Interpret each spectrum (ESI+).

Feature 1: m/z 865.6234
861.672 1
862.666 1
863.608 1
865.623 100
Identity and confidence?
Ion formula probably C44H90NaO14+. This ion alone may not settle the call. Eluted at 488 s.

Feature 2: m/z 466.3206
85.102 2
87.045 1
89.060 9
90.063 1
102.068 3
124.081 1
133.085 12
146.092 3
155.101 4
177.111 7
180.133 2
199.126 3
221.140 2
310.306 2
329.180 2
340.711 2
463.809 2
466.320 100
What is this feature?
Fragments with one fitting formula: 89.060 C4H9O2+, 85.102 C6H13+. No formula scored well. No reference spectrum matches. Eluted at 488 s.

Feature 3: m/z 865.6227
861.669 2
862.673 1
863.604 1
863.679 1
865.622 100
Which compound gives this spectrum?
Ion formula probably C44H90NaO14+. This ion alone may not settle the call. Eluted at 489 s.

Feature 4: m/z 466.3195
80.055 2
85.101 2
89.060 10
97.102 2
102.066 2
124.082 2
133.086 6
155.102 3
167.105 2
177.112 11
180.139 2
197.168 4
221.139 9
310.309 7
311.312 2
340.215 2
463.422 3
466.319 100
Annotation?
Fragments with one fitting formula: 133.086 C6H13O3+, 102.066 C3H8N3O+, 97.102 C7H13+, 89.060 C4H9O2+, 85.101 C6H13+. No formula scored well. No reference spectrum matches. Eluted at 489 s.

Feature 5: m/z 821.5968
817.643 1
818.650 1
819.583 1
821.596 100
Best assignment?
Ion formula probably C42H86NaO13+. This ion alone may not settle the call. Eluted at 489 s.

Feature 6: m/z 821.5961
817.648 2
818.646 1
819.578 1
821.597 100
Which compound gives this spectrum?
Ion formula probably C42H86NaO13+. This ion alone may not settle the call. Eluted at 490 s.

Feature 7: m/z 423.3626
95.086 12 C7H11+
107.085 9 C8H11+
109.101 13 C8H13+
119.085 10 C9H11+
121.101 17 C9H13+
133.101 9 C10H13+
135.118 11 C10H15+
147.117 10 C11H15+
149.133 9 C11H17+
161.134 9
175.149 9 C13H19+
205.197 9
217.195 16 C16H25+
219.176 18
245.190 8 C17H25O+
327.268 55 C23H35O+
339.268 14 C24H35O+
423.362 100 C30H47O+ precursor
Best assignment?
Likely formula C30H46O ([M+H]+, ion C30H47O+). (p = 0.83). Eluted at 490 s.

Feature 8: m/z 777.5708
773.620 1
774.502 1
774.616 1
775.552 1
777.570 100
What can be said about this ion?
Ion formula probably C40H82NaO12+. This ion alone may not settle the call. Eluted at 491 s.

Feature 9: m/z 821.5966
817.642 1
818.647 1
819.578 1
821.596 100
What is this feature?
Ion formula probably C42H86NaO13+. This ion alone may not settle the call. Eluted at 491 s.

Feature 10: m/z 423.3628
119.083 9
121.102 17 C9H13+
123.118 9 C9H15+
133.101 11 C10H13+
135.118 10 C10H15+
137.133 9 C10H17+
149.134 10
161.133 17 C12H17+
175.149 9 C13H19+
189.162 8
201.164 11 C15H21+
205.158 11
217.194 12
219.174 19 C15H23O+
327.268 64 C23H35O+
328.271 11
339.268 16 C24H35O+
423.362 100 C30H47O+ precursor
Annotation?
Likely formula C30H46O ([M+H]+, ion C30H47O+). (p = 0.83). Eluted at 491 s.

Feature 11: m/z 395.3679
81.071 9
107.085 5 C8H11+
109.101 6 C8H13+
111.117 4 C8H15+
121.101 5 C9H13+
131.084 5
133.101 14 C10H13+
135.117 4 C10H15+
145.101 18 C11H13+
147.117 6 C11H15+
157.101 4 C12H13+
159.116 15
160.120 4
161.133 6 C12H17+
173.134 6
213.165 4 C16H21+
255.209 4
395.368 100 C29H47+ precursor
Which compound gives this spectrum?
Ion formula probably C29H47+. Class: Steroids and steroid derivatives. (p = 0.88). Eluted at 491 s.
Candidates, with the chance of each: Ikshusterol, CCC(CCC(C)C1CCC2C3C(O)C=C4CC(O)CCC4(C)C3CCC12C)C(C)C as [M+H-2H2O]+: 19%; Stigmast-4-ene-3,6-diol, CCC(CCC(C)C1CCC2C3CC(O)C4=CC(O)CCC4(C)C3CCC12C)C(C)C as [M+H-2H2O]+: 4%; CCC(CCC(C)C1CCC2C3C=CC4=CC=CCC4(C)C3CCC12C)C(C)C as [M+H]+: 4%; none of these: 73%

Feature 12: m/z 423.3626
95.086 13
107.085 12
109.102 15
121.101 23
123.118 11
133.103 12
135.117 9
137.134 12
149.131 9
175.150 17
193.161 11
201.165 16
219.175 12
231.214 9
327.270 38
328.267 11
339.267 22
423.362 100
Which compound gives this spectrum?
Likely formula C30H46O ([M+H]+, ion C30H47O+). Eluted at 492 s.

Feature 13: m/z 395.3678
81.071 6 C6H9+
95.086 2 C7H11+
109.101 3 C8H13+
111.118 3 C8H15+
131.085 4 C10H11+
133.101 7 C10H13+
145.101 14 C11H13+
147.117 6 C11H15+
157.100 3 C12H13+
159.117 12 C12H15+
161.133 3 C12H17+
173.133 4 C13H17+
187.148 2 C14H19+
201.162 3
213.164 3 C16H21+
255.211 3 C19H27+
275.275 2 C20H35+
395.368 100 C29H47+ precursor
Annotation?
Ion formula probably C29H47+. Class: Steroids and steroid derivatives. (p = 0.88). Eluted at 493 s.
Candidates, with the chance of each: Ikshusterol, CCC(CCC(C)C1CCC2C3C(O)C=C4CC(O)CCC4(C)C3CCC12C)C(C)C as [M+H-2H2O]+: 19%; Stigmast-4-ene-3,6-diol, CCC(CCC(C)C1CCC2C3CC(O)C4=CC(O)CCC4(C)C3CCC12C)C(C)C as [M+H-2H2O]+: 4%; CCC(CCC(C)C1CCC2C3C=CC4=CC=CCC4(C)C3CCC12C)C(C)C as [M+H]+: 4%; none of these: 73%

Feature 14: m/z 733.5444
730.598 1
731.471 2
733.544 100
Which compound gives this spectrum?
Ion formula probably C38H78NaO11+. This ion alone may not settle the call. Eluted at 493 s.

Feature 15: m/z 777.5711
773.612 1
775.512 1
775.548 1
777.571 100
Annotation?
Composition C40H82NaO12+; not identified further. This ion alone may not settle the call. Eluted at 493 s.

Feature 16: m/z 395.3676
81.070 6 C6H9+
85.101 3 C6H13+
95.086 3 C7H11+
107.086 2 C8H11+
131.085 4 C10H11+
133.102 10 C10H13+
145.101 12 C11H13+
147.117 7 C11H15+
157.101 3 C12H13+
159.117 11 C12H15+
161.133 3 C12H17+
173.133 4 C13H17+
199.148 3 C15H19+
213.164 3 C16H21+
241.195 3 C18H25+
255.211 4 C19H27+
275.274 3 C20H35+
395.368 100 C29H47+ precursor
Identity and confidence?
Ion formula probably C29H47+. (p = 0.88). Eluted at 494 s.
Candidates, with the chance of each: Ikshusterol, CCC(CCC(C)C1CCC2C3C(O)C=C4CC(O)CCC4(C)C3CCC12C)C(C)C as [M+H-2H2O]+: 19%; Stigmast-4-ene-3,6-diol, CCC(CCC(C)C1CCC2C3CC(O)C4=CC(O)CCC4(C)C3CCC12C)C(C)C as [M+H-2H2O]+: 4%; CCC(CCC(C)C1CCC2C3C=CC4=CC=CCC4(C)C3CCC12C)C(C)C as [M+H]+: 4%; none of these: 73%

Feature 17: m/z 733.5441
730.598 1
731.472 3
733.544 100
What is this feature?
Ion formula probably C38H78NaO11+. This ion alone may not settle the call. Eluted at 494 s.

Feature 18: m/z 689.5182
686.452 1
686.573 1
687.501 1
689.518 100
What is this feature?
Ion formula probably C36H74NaO10+. This ion alone may not settle the call. Eluted at 495 s.

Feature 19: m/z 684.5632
85.103 11
89.060 25
117.090 5
133.086 22
141.165 13
175.131 5
177.112 10
184.078 5
383.205 7
415.251 6
623.503 7
667.537 27 C36H75O10+
668.534 12 C35H74NO10+
669.536 5
681.433 5
682.472 5
682.541 6
684.562 100 C36H78NO10+ precursor
Best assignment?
Ion formula probably C36H78NO10+. Class: Organooxygen compounds. A better scan would help confirm this. (p = 0.90). Eluted at 496 s.

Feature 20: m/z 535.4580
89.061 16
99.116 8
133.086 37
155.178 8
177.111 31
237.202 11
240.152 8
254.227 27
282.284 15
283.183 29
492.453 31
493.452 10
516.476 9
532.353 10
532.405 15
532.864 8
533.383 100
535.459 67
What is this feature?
Ion formula probably C30H63O7+. A better scan would help confirm this. Much of the strong signal is not assigned to this ion. Eluted at 499 s.

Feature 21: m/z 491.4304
85.101 9 C6H13+
89.060 52
109.099 9
113.131 8
133.086 55
151.103 8
177.113 34
213.161 11
235.183 9
239.148 42 C10H23O6+
385.370 9
451.393 8
488.375 7
488.424 8
488.460 7
488.825 11
489.386 8
491.431 100 C28H59O6+ precursor
Identity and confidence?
Likely formula C28H58O6 ([M+H]+, ion C28H59O6+). (p = 0.79). Eluted at 500 s.
Candidates for C28H58O6 [M+H]+, with the chance of each: 2-[2-[2-[2-(2-octadecoxyethoxy)ethoxy]ethoxy]ethoxy]ethanol, CCCCCCCCCCCCCCCCCCOCCOCCOCCOCCOCCO: 38%; CCCCCCCCCCOCCOCCOCCOCCOCCOCCCCCCCC: 10%; CCCCCCCCCCCCOCCOCCOCCOCCOCCOCCCCCC: 8%; CCCCCCCCCCCCCOCCOCCOCCOCCOCCOCCCCC: 5%; none of these: 39%

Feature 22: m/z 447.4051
85.097 9
89.060 42
90.059 4
127.145 5
133.086 17
135.000 5
135.115 5
139.150 6
161.112 5
177.112 15
195.123 50 C8H19O5+
196.118 6
239.187 4
253.283 8
283.224 6
341.337 8
445.294 6
447.403 100 C26H55O5+ precursor
What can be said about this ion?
Likely formula C26H54O5 ([M+H]+, ion C26H55O5+). A better scan would help confirm this. (p = 0.76). Eluted at 501 s.
Candidates for C26H54O5 [M+H]+, with the chance of each: 2-[2-[2-(2-octadecoxyethoxy)ethoxy]ethoxy]ethanol, CCCCCCCCCCCCCCCCCCOCCOCCOCCOCCO: 28%; 1-[2-[2-[2-(2-octoxyethoxy)ethoxy]ethoxy]ethoxy]decane, CCCCCCCCCCOCCOCCOCCOCCOCCCCCCCC: 4%; 1-[2-[2-[2-(2-hexoxyethoxy)ethoxy]ethoxy]ethoxy]dodecane, CCCCCCCCCCCCOCCOCCOCCOCCOCCCCCC: 4%; 1-[2-[2-[2-(2-pentoxyethoxy)ethoxy]ethoxy]ethoxy]tridecane, CCCCCCCCCCCCCOCCOCCOCCOCCOCCCCC: 4%; none of these: 60%

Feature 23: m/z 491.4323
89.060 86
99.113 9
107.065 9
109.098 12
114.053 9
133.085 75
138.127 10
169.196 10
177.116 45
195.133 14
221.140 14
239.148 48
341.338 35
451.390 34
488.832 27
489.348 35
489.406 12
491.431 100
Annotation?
Composition C28H59O6+; not identified further. A better scan would help confirm this. Eluted at 501 s.

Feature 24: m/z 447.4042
89.063 24
90.060 6
97.100 6 C7H13+
107.071 20 C4H11O3+
123.114 6
133.086 50
134.084 7
169.187 5
177.110 38
193.188 6
195.123 100 C8H19O5+
310.306 7
311.302 9
331.257 7
341.334 8
445.360 6
445.393 5
447.405 85 C26H55O5+ precursor
What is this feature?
Likely formula C26H54O5 ([M+H]+, ion C26H55O5+). (p = 0.74). Eluted at 502 s.
Candidates for C26H54O5 [M+H]+, with the chance of each: 2-[2-[2-(2-octadecoxyethoxy)ethoxy]ethoxy]ethanol, CCCCCCCCCCCCCCCCCCOCCOCCOCCOCCO: 31%; none of these: 69%

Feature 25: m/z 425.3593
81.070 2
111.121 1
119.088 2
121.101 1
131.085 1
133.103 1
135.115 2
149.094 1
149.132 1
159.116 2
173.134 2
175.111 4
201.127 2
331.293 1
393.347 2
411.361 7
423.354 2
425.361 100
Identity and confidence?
Ion formula probably C24H50NaO4+. This ion alone may not settle the call. Eluted at 503 s.
